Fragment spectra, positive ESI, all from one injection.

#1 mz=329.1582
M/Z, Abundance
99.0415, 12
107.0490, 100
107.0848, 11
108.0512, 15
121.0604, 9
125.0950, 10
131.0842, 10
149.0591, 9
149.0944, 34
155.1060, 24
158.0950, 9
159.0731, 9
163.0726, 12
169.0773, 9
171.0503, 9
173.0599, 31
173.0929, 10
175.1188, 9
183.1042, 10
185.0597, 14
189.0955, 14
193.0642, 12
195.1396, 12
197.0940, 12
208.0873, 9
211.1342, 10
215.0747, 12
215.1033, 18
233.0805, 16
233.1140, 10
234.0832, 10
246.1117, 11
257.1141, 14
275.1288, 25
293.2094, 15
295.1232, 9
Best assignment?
Best ion formula, uncertain: C16H25O7+. This scan alone may not settle the call. RT = 3.1 min

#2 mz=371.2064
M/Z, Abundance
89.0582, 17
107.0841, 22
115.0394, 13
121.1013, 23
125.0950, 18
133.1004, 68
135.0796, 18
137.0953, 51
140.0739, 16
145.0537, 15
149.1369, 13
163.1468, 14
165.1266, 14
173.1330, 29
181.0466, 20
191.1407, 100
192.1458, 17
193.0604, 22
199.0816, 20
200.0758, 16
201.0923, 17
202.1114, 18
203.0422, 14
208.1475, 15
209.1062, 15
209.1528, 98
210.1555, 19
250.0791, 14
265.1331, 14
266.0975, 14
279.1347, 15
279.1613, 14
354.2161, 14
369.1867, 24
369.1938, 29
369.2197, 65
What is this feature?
Best ion formula, uncertain: C19H31O7+. Some main peaks are unassigned, so the spectrum may be mixed. RT = 3.1 min

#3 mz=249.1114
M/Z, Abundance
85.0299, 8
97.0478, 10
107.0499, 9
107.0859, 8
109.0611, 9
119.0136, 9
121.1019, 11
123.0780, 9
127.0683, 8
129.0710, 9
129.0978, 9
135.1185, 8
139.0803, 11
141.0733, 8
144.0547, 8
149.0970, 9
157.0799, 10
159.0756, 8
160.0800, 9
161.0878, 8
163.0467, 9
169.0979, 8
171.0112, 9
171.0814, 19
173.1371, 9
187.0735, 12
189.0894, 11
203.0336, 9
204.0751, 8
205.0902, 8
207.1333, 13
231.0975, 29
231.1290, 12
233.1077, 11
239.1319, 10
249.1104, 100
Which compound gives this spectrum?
The ion is C14H17O4+. This scan alone may not settle the call. RT = 3.1 min

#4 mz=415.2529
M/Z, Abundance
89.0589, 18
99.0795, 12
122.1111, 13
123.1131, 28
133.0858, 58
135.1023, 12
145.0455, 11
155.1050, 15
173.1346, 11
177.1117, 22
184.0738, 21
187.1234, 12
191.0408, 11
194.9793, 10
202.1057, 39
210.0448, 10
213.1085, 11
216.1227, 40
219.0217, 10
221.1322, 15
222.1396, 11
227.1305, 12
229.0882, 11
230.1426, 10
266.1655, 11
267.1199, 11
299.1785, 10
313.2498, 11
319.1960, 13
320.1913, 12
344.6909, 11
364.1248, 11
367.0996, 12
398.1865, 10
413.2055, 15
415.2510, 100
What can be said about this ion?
Fragments with one fitting formula: 135.1023 C6H15O3+, 89.0589 C4H9O2+. Commonly read as 89.0589 (polyethylene glycol unit), though other structures fit. No confident formula. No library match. RT = 3.1 min

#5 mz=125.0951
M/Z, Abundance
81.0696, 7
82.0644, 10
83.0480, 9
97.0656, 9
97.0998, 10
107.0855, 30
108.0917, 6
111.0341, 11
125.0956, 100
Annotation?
Losses from the precursor: H2O to 107.0855, CO to 97.0998, C3H6 to 83.0480. Fragments with one fitting formula: 107.0855 C8H11+, 97.0656 C6H9O+, 82.0644 C5H8N+, 81.0696 C6H9+. No confident formula. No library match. RT = 3.1 min

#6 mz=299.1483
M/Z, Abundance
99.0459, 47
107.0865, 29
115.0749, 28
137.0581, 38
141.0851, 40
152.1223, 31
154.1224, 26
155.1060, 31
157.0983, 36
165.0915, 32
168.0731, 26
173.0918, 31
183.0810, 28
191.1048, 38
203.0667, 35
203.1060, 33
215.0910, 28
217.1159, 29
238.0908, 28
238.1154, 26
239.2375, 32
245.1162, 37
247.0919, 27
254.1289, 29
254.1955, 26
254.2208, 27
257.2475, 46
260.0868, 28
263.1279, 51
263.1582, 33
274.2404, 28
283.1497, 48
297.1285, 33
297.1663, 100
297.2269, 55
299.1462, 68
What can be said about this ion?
Losses from the precursor: 2 H2O to 263.1279, 3 H2O to 245.1162. Fragments with one fitting formula: 107.0865 C8H11+. No confident formula. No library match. RT = 3.2 min

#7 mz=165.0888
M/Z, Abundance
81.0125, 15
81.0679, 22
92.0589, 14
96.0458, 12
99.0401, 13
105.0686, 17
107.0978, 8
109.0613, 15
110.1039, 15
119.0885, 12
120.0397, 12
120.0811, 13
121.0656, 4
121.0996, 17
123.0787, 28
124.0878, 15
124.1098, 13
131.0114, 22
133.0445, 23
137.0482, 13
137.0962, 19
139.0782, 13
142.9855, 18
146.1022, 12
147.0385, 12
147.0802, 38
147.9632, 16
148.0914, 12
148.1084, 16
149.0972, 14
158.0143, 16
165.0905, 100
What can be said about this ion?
Losses from the precursor: C2H2O to 123.0787, CO2 to 121.0996, C2H4O2 to 105.0686. Fragments with one fitting formula: 121.0656 C8H9O+, 120.0811 C8H10N+. Commonly read as 120.0811 (phenylalanine immonium), though other structures fit. No confident formula. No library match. RT = 3.2 min

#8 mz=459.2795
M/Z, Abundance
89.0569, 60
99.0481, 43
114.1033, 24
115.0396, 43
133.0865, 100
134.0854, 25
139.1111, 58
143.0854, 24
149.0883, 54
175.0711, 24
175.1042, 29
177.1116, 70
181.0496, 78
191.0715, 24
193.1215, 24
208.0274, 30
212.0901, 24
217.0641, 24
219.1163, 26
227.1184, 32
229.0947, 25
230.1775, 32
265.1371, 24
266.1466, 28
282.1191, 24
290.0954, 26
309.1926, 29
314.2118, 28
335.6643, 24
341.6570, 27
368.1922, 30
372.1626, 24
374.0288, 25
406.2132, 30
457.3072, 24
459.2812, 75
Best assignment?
The ion is C20H43O11+. This scan alone may not settle the call. RT = 3.2 min

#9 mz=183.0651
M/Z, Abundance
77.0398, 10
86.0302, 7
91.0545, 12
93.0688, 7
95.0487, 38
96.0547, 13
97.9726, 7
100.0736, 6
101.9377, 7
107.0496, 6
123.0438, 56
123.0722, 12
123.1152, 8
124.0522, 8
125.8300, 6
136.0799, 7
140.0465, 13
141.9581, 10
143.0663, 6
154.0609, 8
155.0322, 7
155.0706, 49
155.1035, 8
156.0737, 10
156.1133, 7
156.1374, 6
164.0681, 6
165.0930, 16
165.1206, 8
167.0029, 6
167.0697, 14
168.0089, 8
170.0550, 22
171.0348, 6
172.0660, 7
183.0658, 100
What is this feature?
The ion is C9H11O4+. RT = 3.2 min

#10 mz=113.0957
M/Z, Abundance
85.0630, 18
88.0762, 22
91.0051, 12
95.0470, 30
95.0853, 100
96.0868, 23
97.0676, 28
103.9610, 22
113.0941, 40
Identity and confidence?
Best ion formula, uncertain: C7H13O+. This scan alone may not settle the call. RT = 3.2 min

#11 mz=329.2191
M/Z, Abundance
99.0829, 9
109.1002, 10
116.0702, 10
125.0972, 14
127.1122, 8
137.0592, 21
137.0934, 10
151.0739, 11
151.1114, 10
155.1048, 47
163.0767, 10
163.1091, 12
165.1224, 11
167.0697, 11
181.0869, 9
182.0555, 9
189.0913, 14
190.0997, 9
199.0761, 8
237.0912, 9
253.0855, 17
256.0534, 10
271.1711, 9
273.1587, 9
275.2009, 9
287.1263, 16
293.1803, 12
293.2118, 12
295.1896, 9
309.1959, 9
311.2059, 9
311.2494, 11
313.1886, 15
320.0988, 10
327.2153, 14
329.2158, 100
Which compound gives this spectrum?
Fragments with one fitting formula: 165.1224 C6H17N2O3+, 127.1122 C8H15O+, 116.0702 C5H10NO2+. No confident formula. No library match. RT = 3.2 min

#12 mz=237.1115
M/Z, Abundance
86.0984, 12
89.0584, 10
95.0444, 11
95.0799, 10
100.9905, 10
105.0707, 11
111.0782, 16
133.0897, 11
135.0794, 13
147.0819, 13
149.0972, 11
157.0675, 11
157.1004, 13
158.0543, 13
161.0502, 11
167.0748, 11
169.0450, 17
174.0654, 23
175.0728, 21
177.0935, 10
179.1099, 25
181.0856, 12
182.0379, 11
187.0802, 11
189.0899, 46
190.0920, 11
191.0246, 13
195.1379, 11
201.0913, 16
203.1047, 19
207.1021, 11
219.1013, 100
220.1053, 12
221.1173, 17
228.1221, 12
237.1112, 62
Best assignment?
Best ion formula, uncertain: C13H17O4+. RT = 3.2 min

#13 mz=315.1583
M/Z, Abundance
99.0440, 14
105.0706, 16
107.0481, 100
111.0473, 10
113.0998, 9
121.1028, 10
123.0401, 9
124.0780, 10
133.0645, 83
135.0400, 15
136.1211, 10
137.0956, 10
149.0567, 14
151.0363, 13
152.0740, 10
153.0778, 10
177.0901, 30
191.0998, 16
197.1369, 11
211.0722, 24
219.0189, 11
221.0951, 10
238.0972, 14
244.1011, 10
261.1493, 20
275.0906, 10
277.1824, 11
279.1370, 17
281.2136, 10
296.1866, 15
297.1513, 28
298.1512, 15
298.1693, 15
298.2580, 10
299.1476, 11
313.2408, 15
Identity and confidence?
Ion C19H23O4+, likely [M+H]+ of C19H22O4; structure open. RT = 3.3 min

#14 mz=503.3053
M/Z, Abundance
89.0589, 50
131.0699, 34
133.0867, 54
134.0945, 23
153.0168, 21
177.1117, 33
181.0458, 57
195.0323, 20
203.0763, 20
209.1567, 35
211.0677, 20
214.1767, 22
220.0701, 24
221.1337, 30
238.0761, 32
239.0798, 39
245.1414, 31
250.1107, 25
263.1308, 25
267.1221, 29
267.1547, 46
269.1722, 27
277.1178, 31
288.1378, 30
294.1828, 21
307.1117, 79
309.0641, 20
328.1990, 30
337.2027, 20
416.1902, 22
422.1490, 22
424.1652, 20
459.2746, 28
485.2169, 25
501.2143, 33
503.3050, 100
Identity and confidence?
The ion is C22H47O12+. This scan alone may not settle the call. Some main peaks are unassigned, so the spectrum may be mixed. RT = 3.3 min

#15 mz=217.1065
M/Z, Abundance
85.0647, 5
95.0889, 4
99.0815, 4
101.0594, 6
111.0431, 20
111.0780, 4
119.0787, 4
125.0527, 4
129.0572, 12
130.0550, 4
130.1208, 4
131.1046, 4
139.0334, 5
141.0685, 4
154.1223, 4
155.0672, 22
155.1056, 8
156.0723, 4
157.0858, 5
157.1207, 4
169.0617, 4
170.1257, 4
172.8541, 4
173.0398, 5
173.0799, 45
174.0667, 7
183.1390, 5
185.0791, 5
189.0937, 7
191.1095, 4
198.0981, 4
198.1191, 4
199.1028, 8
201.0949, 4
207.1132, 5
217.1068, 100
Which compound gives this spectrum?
Best ion formula, uncertain: C10H17O5+. This scan alone may not settle the call. RT = 3.3 min

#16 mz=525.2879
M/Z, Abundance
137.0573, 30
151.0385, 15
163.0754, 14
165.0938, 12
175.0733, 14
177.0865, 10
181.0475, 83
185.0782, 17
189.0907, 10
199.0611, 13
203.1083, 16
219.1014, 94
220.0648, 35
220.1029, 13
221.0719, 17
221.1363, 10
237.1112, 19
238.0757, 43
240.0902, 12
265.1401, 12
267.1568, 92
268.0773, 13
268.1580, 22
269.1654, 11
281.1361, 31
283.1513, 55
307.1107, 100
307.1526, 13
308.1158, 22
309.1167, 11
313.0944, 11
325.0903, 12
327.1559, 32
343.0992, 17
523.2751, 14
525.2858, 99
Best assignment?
The ion is C22H46NaO12+. Class: Organooxygen compounds. This ion alone may not settle the call. (p = 0.92). RT = 3.3 min.
Peaks: 151.0385 = C8H7O3+; 163.0754 = C10H11O2+; 185.0782 = C7H14NaO4+; 189.0907 = C12H13O2+; 199.0611 = C9H11O5+; 219.1014 = C13H15O3+; 525.2858 = precursor

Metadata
Listed for the study as a whole: Homo sapiens, environmental samples
Instrument: maXis
Preparation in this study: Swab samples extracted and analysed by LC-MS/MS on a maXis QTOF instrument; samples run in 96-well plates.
Material: house wall surface
Title: Amazon skin and environmental samples
